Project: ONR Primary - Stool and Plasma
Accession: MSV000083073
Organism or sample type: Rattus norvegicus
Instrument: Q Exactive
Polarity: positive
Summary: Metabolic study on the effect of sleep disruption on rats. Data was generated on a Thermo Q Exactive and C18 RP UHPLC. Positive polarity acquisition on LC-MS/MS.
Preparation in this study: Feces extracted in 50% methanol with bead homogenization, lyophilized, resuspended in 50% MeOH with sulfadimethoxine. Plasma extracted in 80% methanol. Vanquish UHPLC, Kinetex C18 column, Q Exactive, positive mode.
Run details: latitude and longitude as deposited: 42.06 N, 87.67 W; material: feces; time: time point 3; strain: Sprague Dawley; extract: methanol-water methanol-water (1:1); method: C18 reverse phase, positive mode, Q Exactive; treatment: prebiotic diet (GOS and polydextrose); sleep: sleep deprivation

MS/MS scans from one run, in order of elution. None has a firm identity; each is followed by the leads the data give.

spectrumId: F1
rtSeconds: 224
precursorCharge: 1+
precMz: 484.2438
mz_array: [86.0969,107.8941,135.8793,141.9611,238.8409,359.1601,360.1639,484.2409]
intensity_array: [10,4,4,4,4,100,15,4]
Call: Best ion formula, uncertain: C26H34N3O6+. A better scan would help confirm this.

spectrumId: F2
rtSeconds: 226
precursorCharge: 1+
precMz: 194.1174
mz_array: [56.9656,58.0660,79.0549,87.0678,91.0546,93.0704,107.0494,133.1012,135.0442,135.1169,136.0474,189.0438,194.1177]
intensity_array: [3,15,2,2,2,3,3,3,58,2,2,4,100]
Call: Neutral losses: C3H9N to 135.0442. Tentatively (4-carboxyphenyl)methyl-trimethylazanium, C[N+](C)(C)Cc1ccc(C(=O)O)cc1 (C11H16NO2, [M]+).
Chance of each structure for C11H16NO2 [M]+: (4-carboxyphenyl)methyl-trimethylazanium, C[N+](C)(C)Cc1ccc(C(=O)O)cc1: 0.56; (3-carboxyphenyl)methyl-trimethylazanium, C[N+](C)(C)Cc1cccc(C(=O)O)c1: 0.06; not listed: 0.38

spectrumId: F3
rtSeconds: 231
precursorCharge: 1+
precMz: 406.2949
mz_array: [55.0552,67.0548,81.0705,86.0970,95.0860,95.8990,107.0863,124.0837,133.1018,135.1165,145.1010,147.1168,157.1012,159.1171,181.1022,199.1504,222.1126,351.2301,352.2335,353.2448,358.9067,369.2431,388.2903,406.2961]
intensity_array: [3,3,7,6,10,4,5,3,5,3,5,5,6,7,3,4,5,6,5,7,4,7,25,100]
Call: Best ion formula, uncertain: C24H40NO4+.
Chance of each structure: CC(CCC(=O)O)C1CCC2C3CCC4CC(O)CCC4(C)C3CC(=O)NC12C as [M+H]+: 0.10; CC(CCC(=O)O)C1(N)CCC2C3C(=O)CC4CC(O)CCC4(C)C3CCC21C as [M+H]+: 0.04; Bolandiol dipropionate, CCC(=O)OC1C=C2CCC3C(CCC4(C)C(OC(=O)CC)CCC34)C2CC1 as [M+NH4]+: 0.03; not listed: 0.83

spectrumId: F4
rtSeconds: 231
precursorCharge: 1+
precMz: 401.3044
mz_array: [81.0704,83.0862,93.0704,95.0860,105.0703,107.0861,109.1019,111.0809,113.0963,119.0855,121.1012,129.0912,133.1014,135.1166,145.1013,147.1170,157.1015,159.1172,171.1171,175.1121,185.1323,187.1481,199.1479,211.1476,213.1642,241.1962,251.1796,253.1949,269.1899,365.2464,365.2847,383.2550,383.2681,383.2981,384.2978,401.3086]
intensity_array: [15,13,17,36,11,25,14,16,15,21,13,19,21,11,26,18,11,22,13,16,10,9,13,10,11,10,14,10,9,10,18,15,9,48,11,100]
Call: Neutral losses: 2 H2O to 365.2847. Small ions: 145.1013 C11H13+, 107.0861 C8H11+, 95.0860 C7H11+.

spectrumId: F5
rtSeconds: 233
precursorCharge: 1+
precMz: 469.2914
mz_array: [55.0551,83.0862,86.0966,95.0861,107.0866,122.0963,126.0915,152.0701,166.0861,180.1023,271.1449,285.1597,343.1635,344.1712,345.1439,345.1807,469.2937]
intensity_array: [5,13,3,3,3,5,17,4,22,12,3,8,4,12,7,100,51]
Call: Best ion formula, uncertain: C27H42NaO5+. Another ion of the same compound would help confirm this. Much of the strong signal is not assigned to this ion.

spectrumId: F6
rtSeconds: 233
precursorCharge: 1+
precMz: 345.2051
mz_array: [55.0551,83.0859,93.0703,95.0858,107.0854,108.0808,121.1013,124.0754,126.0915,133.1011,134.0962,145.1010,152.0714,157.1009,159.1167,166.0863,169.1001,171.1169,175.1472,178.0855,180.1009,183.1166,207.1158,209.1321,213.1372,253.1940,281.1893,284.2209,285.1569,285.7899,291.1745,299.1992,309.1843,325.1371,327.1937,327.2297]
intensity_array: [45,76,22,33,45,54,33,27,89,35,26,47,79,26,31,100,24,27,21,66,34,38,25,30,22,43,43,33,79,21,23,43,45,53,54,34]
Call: Neutral losses: 2 H2O to 309.1843, CH2O2 to 299.1992, 3 H2O to 291.1745, CH2O2 + H2O to 281.1893. Ion formula C21H29O4+; adduct and structure open. A better scan would help confirm this.

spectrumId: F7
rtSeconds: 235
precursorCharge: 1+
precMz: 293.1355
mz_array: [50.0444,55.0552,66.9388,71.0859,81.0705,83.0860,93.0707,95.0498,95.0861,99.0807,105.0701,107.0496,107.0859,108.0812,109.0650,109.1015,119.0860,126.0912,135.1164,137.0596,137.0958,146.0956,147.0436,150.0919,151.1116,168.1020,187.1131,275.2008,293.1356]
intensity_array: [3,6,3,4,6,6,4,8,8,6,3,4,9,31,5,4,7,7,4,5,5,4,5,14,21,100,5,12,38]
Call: Best ion formula, uncertain: C14H22NaO5+. A better scan would help confirm this. Much of the strong signal is not assigned to this ion.

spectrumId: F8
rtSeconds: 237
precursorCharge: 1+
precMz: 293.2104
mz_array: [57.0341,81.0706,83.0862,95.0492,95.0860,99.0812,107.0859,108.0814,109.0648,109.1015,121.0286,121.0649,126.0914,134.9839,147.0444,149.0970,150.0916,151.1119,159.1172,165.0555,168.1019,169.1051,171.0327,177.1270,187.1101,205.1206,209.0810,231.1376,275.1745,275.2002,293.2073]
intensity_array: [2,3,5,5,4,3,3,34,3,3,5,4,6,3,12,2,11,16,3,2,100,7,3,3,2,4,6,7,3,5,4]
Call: Best ion formula, uncertain: C18H29O3+. A better scan would help confirm this. Much of the strong signal is not assigned to this ion.
